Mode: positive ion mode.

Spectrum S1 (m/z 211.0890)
DOMINANT (60-100%): 115.0532 [C9H7+ loss of C4H4N2O]. MINOR (5-25%): 116.0546; 140.0486 [C10H6N+ loss of C3H5NO]. TRACE (0-5%): 89.0433; 110.0559; 113.0384; 114.0362; 114.0887; 117.0582; 128.0550; 129.0400; 139.0555; 141.0529; 142.0661; 153.0648; 167.0679; 168.0662; 169.0725; 192.0729; 211.0893.
Assignment: Tentative composition C13H11N2O+. A better scan would help confirm this. Confidence 0.67. Retention time: 956 s.

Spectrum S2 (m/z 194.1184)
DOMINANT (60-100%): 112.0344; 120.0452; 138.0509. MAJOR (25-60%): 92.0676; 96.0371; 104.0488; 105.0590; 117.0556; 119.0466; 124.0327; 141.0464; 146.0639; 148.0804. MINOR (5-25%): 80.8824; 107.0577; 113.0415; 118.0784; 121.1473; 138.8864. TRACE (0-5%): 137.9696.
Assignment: Likely formula C11H15NO2 ([M+H]+, ion C11H16NO2+). Some main peaks are unassigned, so the spectrum may be mixed. Retention time: 957 s.

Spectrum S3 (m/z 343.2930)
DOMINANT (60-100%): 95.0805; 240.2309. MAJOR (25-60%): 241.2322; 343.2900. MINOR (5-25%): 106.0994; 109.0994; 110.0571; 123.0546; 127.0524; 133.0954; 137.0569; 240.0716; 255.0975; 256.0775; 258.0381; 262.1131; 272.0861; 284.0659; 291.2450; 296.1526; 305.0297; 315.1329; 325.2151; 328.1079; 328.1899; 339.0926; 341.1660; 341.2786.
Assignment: Tentative composition C19H39N2O3+. Retention time: 959 s.

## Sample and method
Organism or sample type: Bacteria (unidentified marine isolate)
Mass spectrometer: micrOTOF-Q II
Insecticidal activity class: C
Method: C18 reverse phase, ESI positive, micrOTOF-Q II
Material: bacterial culture extract
Medium: A1 liquid medium
Extract: ethyl acetate
Dataset: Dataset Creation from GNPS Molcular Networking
